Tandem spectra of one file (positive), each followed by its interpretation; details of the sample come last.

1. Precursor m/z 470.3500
[81.0701,390] "C6H9+", [93.0699,383] "C7H9+", [95.0856,427] "C7H11+", [107.0855,518] "C8H11+", [109.1012,535] "C8H13+", [119.0856,287] "C9H11+", [121.1011,374], [133.1010,294] "C10H13+", [145.1013,363] "C11H13+", [147.1168,401] "C11H15+", [149.0961,298] "C10H13O+", [153.0909,353] "C9H13O2+", [291.1946,614], [299.1999,583], [381.2784,347] "C26H37O2+ (loss of H11NO4)", [399.2891,999] "C26H39O3+ (loss of H9NO3)", [400.2933,318], [453.2953,382]
Interpretation: C26H48NO6+; most likely C26H44O6 as [M+NH4]+. No structure assigned. This scan alone may not settle the call. tR 4.7 min.

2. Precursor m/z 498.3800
[81.0701,197] "C6H9+", [95.0856,189] "C7H11+", [107.0856,137] "C8H11+", [109.1012,169] "C8H13+", [115.0754,304] "C6H11O2+", [121.1012,115], [133.1011,90] "C10H13+", [145.1011,102] "C11H13+", [147.1172,83] "C11H15+", [149.0962,999] "C10H13O+", [150.0991,121], [153.1271,107] "C10H17O+", [159.1167,100] "C12H15+", [189.1277,122] "C13H17O+", [194.1172,89] "C11H16NO2+", [427.3216,516] "C28H43O3+ (loss of H9NO3)", [428.3242,155], [445.3325,205] "C28H45O4+ (loss of 2 H2O + NH3)"
Interpretation: [M+NH4]+ of C28H48O6; a weak lead is Brassinolide, CC(C)C(C)C(O)C(O)C(C)C1CCC2C3COC(=O)C4CC(O)C(O)CC4(C)C3CCC12C or something close to it. tR 4.7 min.
Candidates for C28H48O6 [M+NH4]+, with the chance of each: 35% Brassinolide, CC(C)C(C)C(O)C(O)C(C)C1CCC2C3COC(=O)C4CC(O)C(O)CC4(C)C3CCC12C; 65% other

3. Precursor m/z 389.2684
[95.0855,72] "C7H11+", [107.0855,93] "C8H11+", [119.0855,72] "C9H11+", [121.1011,67], [123.0804,63] "C8H11O+", [147.1168,73] "C11H15+", [159.1169,67] "C12H15+", [213.1637,66] "C16H21+", [215.1795,349] "C16H23+", [216.1830,70], [229.1587,75] "C16H21O+", [325.2523,999] "C23H33O+ (loss of CH2O2 + H2O)", [326.2556,264], [335.2366,127] "C24H31O+ (loss of 3 H2O)", [353.2476,322] "C24H33O2+ (loss of 2 H2O)", [354.2509,96], [371.2580,402] "C24H35O3+ (loss of H2O)", [372.2615,112]
Interpretation: [M+H]+ of C24H36O4; a weak lead is 3,12-Diketocholanic acid, CC(CCC(=O)O)C1CCC2C3CCC4CC(=O)CCC4(C)C3CC(=O)C12C or something close to it. Class: Steroids and steroid derivatives. tR 4.7 min.
Candidates for C24H36O4 [M+H]+, with the chance of each: 40% 3,12-Diketocholanic acid, CC(CCC(=O)O)C1CCC2C3CCC4CC(=O)CCC4(C)C3CC(=O)C12C; 4% 7,12-Dioxo-5beta-cholan-24-oic acid, CC(CCC(=O)O)C1CCC2C3C(=O)CC4CCCCC4(C)C3CC(=O)C12C; 56% other

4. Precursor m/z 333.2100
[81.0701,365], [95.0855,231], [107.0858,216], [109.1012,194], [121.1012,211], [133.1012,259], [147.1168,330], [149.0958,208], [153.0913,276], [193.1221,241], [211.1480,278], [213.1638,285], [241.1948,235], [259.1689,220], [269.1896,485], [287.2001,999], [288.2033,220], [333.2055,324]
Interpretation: Low-mass fragments fit 147.1168 C11H15+, 133.1012 C10H13+, 109.1012 C8H13+, 107.0858 C8H11+, 95.0855 C7H11+, 81.0701 C6H9+. tR 4.7 min.

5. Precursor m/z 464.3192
[69.0702,423] "C5H9+", [75.0266,710] "C3H7S+", [81.0701,739] "C6H9+", [93.0699,376] "C7H9+", [95.0856,856] "C7H11+", [107.0857,588] "C8H11+", [109.1013,726] "C8H13+", [121.1013,498], [123.1165,357] "C9H15+", [133.1012,382] "C10H13+", [135.1168,396] "C10H15+", [147.1169,380] "C11H15+", [149.0962,999] "C10H13O+", [151.0754,479] "C9H11O2+", [161.1323,365] "C12H17+", [171.1383,360] "C10H19O2+", [189.1274,509] "C13H17O+", [411.2892,736]
Interpretation: Tentative composition C27H46NO3S+. This scan alone may not settle the call. tR 4.7 min.

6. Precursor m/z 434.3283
[69.0702,425] "C5H9+", [81.0701,653] "C6H9+", [93.0699,557] "C7H9+", [95.0856,999] "C7H11+", [107.0856,589] "C8H11+", [109.1012,751] "C8H13+", [121.1013,839], [133.1012,455] "C10H13+", [135.1169,398] "C10H15+", [139.1116,593] "C9H15O+", [145.1013,448] "C11H13+", [147.1168,429] "C11H15+", [149.0962,680] "C10H13O+", [159.1170,478] "C12H15+", [161.1327,419] "C12H17+", [397.3112,848], [399.3255,463], [415.3213,674]
Interpretation: Tentative composition C26H44NO4+. tR 4.8 min.

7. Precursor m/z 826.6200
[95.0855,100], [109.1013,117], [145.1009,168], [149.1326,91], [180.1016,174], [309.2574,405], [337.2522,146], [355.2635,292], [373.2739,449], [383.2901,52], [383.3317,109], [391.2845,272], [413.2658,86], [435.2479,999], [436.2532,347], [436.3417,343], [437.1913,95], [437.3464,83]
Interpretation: Low-mass fragments fit 149.1326 C11H17+, 145.1009 C11H13+, 109.1013 C8H13+, 95.0855 C7H11+. tR 4.8 min.

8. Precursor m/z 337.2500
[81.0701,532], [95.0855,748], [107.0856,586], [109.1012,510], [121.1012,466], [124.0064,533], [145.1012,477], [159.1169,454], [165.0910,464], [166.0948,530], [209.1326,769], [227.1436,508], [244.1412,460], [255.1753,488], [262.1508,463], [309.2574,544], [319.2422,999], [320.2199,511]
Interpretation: Low-mass fragments fit 159.1169 C12H15+, 145.1012 C11H13+, 109.1012 C8H13+, 107.0856 C8H11+, 95.0855 C7H11+, 81.0701 C6H9+. tR 4.8 min.

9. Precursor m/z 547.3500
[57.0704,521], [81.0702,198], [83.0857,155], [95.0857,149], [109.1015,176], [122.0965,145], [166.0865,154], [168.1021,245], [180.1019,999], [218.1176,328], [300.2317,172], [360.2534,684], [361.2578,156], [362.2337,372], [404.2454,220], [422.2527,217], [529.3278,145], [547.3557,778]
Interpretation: Low-mass fragments fit 122.0965 C8H12N+, 109.1015 C8H13+, 95.0857 C7H11+, 83.0857 C6H11+, 81.0702 C6H9+, 57.0704 C4H9+. tR 4.7 min.

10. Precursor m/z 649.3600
[89.0598,151], [119.0854,78] "C9H11+", [140.0683,564] "C5H11NNaO2+", [148.0733,353] "C7H11NNaO+", [159.1170,62] "C12H15+", [180.1021,234] "C10H14NO2+", [190.0838,182] "C9H13NNaO2+", [202.0839,999] "C10H13NNaO2+", [203.0874,71], [253.1960,129] "C19H25+", [299.1380,60], [299.2005,72] "C20H27O2+", [313.1514,256], [315.1666,615], [316.1698,78], [327.1673,243], [492.2468,128], [617.3313,256] "C33H46N4NaO6+ (loss of CH4O)"
Interpretation: Tentative composition C34H50N4NaO7+. tR 4.7 min.

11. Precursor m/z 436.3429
[69.0702,559] "C5H9+", [81.0701,769] "C6H9+", [93.0699,517] "C7H9+", [95.0855,814] "C7H11+", [107.0856,683] "C8H11+", [109.1013,999] "C8H13+", [119.0856,535] "C9H11+", [121.1011,799], [123.1169,426] "C9H15+", [133.1013,460] "C10H13+", [145.1012,765] "C11H13+", [147.1168,489] "C11H15+", [149.0962,619] "C10H13O+", [159.1172,492] "C12H15+", [309.2566,624] "C23H33+", [355.2626,586] "C24H35O2+ (loss of C2H11NO2)", [373.2734,645] "C24H37O3+ (loss of C2H9NO)", [399.3257,453]
Interpretation: The ion is C26H46NO4+. This scan alone may not settle the call. tR 4.7 min.

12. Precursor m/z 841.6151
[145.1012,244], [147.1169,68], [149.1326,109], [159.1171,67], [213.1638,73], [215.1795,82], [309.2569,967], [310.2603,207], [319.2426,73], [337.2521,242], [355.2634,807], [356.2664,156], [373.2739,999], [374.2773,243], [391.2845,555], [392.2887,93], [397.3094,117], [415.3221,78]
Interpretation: Low-mass fragments fit 159.1171 C12H15+, 149.1326 C11H17+, 147.1169 C11H15+, 145.1012 C11H13+. tR 4.8 min.

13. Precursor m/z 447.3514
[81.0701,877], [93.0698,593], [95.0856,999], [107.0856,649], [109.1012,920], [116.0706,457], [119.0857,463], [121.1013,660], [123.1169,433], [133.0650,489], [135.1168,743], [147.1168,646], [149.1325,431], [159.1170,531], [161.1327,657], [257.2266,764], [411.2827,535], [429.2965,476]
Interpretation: Low-mass fragments fit 161.1327 C12H17+, 159.1170 C12H15+, 149.1325 C11H17+, 147.1168 C11H15+, 135.1168 C10H15+, 123.1169 C9H15+, 119.0857 C9H11+, 116.0706 C5H10NO2+, 109.1012 C8H13+, 107.0856 C8H11+, 95.0856 C7H11+, 93.0698 C7H9+, 81.0701 C6H9+. tR 4.7 min.

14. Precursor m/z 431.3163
[69.0702,155] "C5H9+", [81.0700,234] "C6H9+", [93.0699,178] "C7H9+", [95.0856,364] "C7H11+", [107.0855,228] "C8H11+", [109.1012,257] "C8H13+", [119.0856,155] "C9H11+", [121.1012,212], [133.0648,533] "C9H9O+", [133.1012,155] "C10H13+", [147.1168,154] "C11H15+", [159.1169,164] "C12H15+", [263.1638,242] "C16H23O3+", [392.2468,191], [395.2930,250] "C27H39O2+ (loss of 2 H2O)", [401.2525,175], [413.3052,304] "C27H41O3+ (loss of H2O)", [431.3161,999] "precursor"
Interpretation: The ion is C27H43O4+. This scan alone may not settle the call. tR 4.8 min.

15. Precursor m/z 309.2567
[81.0701,48] "C6H9+", [93.0700,38] "C7H9+", [95.0855,44] "C7H11+", [107.0856,59] "C8H11+", [109.1013,40] "C8H13+", [119.0854,33] "C9H11+", [145.1012,500] "C11H13+", [146.1045,51], [147.1168,72] "C11H15+", [149.1326,198] "C11H17+", [159.1169,56] "C12H15+", [161.1325,57] "C12H17+", [199.1481,76] "C15H19+", [201.1637,103] "C15H21+", [213.1638,75] "C16H21+ (loss of C7H12)", [215.1796,88] "C16H23+ (loss of C7H10)", [227.1796,73] "C17H23+ (loss of C6H10)", [309.2570,999] "precursor"
Interpretation: Tentative composition C23H33+. Possibly formed in the source. tR 4.7 min.

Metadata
Source: Rattus norvegicus
Instrument: Q Exactive
Preparation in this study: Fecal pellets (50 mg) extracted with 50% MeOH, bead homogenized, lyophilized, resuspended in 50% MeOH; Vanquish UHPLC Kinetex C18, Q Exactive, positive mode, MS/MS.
Sample: material: feces
Study: ONR RatStudy
